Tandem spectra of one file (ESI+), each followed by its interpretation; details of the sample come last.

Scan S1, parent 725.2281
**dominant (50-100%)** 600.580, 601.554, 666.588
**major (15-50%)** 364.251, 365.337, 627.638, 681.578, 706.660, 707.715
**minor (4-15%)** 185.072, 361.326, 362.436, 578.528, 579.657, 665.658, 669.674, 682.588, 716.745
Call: Tentative composition C33H41O18+. Much of the strong signal is not assigned to this ion. Eluted at 61.6 min.

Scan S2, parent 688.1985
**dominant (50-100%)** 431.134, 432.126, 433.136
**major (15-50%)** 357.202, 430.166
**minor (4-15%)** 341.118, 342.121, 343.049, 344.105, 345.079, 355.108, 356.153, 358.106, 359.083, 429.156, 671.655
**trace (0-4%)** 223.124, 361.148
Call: Ranked ion formulas (unconfirmed): C29H39NO16P+, score 0.09. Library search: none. Eluted at 61.7 min.

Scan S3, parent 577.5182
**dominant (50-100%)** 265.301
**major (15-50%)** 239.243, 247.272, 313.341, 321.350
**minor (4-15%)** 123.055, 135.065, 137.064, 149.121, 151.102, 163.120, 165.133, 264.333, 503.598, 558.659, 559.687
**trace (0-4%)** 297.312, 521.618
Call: Ion formula C37H69O4+; adduct and structure open. A better scan would help confirm this. Eluted at 61.7 min.

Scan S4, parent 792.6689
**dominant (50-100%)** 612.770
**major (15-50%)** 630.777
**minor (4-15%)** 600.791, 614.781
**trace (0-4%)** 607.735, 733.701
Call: Ion formula C48H90NO7+; adduct and structure open. A better scan would help confirm this. Much of the strong signal is not assigned to this ion. Eluted at 61.7 min.

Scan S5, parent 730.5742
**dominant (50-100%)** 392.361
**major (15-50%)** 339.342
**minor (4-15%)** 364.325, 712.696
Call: Ion formula C41H81NO7P+; adduct and structure open. A better scan would help confirm this. Eluted at 61.8 min.

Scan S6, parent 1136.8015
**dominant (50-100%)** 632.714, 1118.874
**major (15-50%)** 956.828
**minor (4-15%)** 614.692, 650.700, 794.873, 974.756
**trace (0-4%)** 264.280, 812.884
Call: Tentative composition C60H114NO18+. Another ion of the same compound would help confirm this. Eluted at 61.9 min.

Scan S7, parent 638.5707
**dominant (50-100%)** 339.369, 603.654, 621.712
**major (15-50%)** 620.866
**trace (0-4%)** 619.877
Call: Tentative composition C39H76NO5+. A better scan would help confirm this. Much of the strong signal is not assigned to this ion. Eluted at 62.0 min.

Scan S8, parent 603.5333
**dominant (50-100%)** 95.085 [C7H11+], 109.101 [C8H13+], 121.101 [C9H13+], 135.117 [C10H15+], 264.269, 265.271
**major (15-50%)** 93.070 [C7H9+], 97.101 [C7H13+], 107.085 [C8H11+], 111.117 [C8H15+], 123.117 [C9H15+], 149.133 [C11H17+], 247.242 [C18H31+], 252.269, 282.279, 603.534 [C39H71O4+ (precursor)]
**minor (4-15%)** 163.148 [C12H19+], 283.283
Call: Ion formula C39H71O4+; adduct and structure open. Class: Glycerolipids. A better scan would help confirm this. Confidence 0.94. Eluted at 62.0 min.

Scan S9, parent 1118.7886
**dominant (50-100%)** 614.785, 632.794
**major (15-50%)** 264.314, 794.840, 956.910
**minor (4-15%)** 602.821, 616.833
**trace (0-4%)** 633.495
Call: Ion formula C60H112NO17+; adduct and structure open. A better scan would help confirm this. Much of the strong signal is not assigned to this ion. Eluted at 62.0 min.

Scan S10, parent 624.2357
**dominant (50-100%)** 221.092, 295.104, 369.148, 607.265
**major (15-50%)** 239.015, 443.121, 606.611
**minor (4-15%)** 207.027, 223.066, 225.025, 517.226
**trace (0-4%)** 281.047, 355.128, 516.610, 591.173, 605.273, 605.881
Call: Reads as siloxane background ion. A better scan would help confirm this. Confidence 0.93. Eluted at 62.1 min.

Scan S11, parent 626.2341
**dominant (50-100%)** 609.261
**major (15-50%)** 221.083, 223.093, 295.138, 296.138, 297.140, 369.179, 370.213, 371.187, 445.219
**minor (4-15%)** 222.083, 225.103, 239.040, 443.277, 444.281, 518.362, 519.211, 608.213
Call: Reads as siloxane background ion. A better scan would help confirm this. Confidence 0.93. Eluted at 62.1 min.

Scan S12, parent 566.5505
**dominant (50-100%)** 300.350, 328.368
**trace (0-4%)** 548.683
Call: Ion formula C36H72NO3+; adduct and structure open. A better scan would help confirm this. Much of the strong signal is not assigned to this ion. Eluted at 62.1 min.

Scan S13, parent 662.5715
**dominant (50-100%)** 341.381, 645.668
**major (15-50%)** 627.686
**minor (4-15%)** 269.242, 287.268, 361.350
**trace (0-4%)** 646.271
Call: Ion formula C41H76NO5+; adduct and structure open. A better scan would help confirm this. Much of the strong signal is not assigned to this ion. Eluted at 62.1 min.

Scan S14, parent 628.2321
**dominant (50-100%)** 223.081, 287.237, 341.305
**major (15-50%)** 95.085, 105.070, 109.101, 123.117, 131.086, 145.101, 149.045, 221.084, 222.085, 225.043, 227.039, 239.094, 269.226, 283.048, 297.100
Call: Low-mass fragments fit 145.101 C11H13+, 131.086 C10H11+, 123.117 C9H15+, 109.101 C8H13+, 105.070 C8H9+, 95.085 C7H11+. Formula: undetermined. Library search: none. Eluted at 62.1 min.

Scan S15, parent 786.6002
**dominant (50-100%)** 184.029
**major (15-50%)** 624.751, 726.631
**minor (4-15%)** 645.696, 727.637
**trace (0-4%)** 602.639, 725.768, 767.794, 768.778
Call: Tentative composition C44H85NO8P+. A better scan would help confirm this. Eluted at 62.5 min.

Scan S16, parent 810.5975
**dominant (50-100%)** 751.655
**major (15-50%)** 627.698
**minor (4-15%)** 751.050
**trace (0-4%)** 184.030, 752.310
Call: Ion formula C44H86NNaO8P+; adduct and structure open. A better scan would help confirm this. Much of the strong signal is not assigned to this ion. Eluted at 62.5 min.

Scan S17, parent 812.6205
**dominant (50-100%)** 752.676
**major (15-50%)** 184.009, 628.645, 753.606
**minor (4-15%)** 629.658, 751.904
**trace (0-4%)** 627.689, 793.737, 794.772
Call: Tentative composition C46H87NO8P+. A better scan would help confirm this. Much of the strong signal is not assigned to this ion. Eluted at 62.5 min.

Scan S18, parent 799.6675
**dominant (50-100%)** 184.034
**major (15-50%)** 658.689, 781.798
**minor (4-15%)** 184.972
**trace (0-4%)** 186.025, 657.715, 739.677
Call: Tentative composition C46H92N2O6P+. A better scan would help confirm this. Much of the strong signal is not assigned to this ion. Eluted at 62.6 min.

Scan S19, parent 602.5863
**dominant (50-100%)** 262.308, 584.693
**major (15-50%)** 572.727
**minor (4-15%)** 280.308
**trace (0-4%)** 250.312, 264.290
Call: Ion formula C40H76NO2+; adduct and structure open. A better scan would help confirm this. Much of the strong signal is not assigned to this ion. Eluted at 62.6 min.

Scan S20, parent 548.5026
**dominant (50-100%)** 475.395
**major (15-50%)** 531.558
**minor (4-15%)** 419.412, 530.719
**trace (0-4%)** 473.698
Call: Tentative composition C35H66NO3+. A better scan would help confirm this. Much of the strong signal is not assigned to this ion. Eluted at 62.7 min.

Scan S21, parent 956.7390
**dominant (50-100%)** 264.269 [C18H34N+]
**minor (4-15%)** 252.269 [C17H34N+], 282.279 [C18H36NO+], 616.639 [C42H82NO+]
**trace (0-4%)** 368.389
Call: Tentatively the lipid Hex2Cer 42:1;O2 (C54H103NO13, [M+H-H2O]+). Confidence 0.67. Eluted at 62.9 min.

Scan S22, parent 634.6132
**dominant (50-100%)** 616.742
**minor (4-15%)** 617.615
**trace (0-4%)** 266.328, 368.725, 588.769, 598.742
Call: Tentative composition C41H80NO3+. Much of the strong signal is not assigned to this ion. Eluted at 63.2 min.

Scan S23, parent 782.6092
**dominant (50-100%)** 184.073 [C5H15NO4P+], 391.321 [C25H43O3+]
**major (15-50%)** 146.982, 392.292 [C20H43NO4P+], 577.518 [C37H69O4+], 599.500 [C39H67O4+ (C6H18NO3P lost)]
**minor (4-15%)** 95.085 [C7H11+], 109.101 [C8H13+], 294.315 [C20H40N+], 419.352 [C27H47O3+], 723.490
**trace (0-4%)** 93.070, 107.085, 121.101, 123.117, 135.117
Call: Tentative composition C45H85NO7P+. Confidence 0.56. Eluted at 63.2 min.

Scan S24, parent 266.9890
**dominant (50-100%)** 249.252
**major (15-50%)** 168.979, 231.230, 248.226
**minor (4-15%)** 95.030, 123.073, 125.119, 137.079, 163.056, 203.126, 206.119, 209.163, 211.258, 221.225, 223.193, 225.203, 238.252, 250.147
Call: Reads as inorganic or metal-containing ion. A better scan would help confirm this. Confidence 0.78. Eluted at 63.3 min.

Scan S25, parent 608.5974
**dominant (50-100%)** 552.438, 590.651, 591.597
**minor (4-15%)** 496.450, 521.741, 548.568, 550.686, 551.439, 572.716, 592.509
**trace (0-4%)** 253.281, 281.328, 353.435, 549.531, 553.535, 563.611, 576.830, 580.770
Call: Ion formula C39H78NO3+; adduct and structure open. A better scan would help confirm this. Eluted at 63.4 min.

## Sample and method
Source: Homo sapiens
Instrument: LTQ Orbitrap Velos
Run details: time: 24 h; method: lipidomics LC-MS/MS, positive mode, HSS T3, LTQ Orbitrap Velos; treatment: mock infection (no virus); material: primary lung fibroblasts
Dataset: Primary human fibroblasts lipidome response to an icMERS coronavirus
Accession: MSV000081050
